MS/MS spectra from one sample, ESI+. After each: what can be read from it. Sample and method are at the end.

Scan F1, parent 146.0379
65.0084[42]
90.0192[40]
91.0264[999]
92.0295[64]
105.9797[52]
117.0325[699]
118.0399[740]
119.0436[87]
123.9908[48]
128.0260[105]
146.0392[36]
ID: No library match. No formula scored well. Mass differences fit H2O to 128.0260. It comes off at 2.9 min.

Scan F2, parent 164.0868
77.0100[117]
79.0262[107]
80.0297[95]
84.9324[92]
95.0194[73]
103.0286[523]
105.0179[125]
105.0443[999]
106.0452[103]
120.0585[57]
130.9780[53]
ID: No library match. No formula scored well. It comes off at 3.0 min.

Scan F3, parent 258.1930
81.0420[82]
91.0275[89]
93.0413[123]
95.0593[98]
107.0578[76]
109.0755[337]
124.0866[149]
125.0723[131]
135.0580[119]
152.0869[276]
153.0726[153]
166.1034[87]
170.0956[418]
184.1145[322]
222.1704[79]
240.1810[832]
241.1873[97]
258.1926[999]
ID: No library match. No formula scored well. Mass differences fit H2O to 240.1810. Low-mass fragments fit 124.0866 C6H10N3+, 109.0755 C6H9N2+. It comes off at 2.9 min.

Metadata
Organism: Clavulina cinerea
Acquired on: impact HD
Study design: Wild mushroom fruiting bodies collected at a regional mushroom festival were profiled by untargeted LC-MS/MS to catalogue their metabolites. Samples are many different species with no treatment groups; blanks and QC runs are included.
Run details: extract: methanol; setting: wild collected, mushroom festival, rural; material: mushroom fruiting body tissue
Data set: Mount Pisgah Mushrooms 2019 Samples
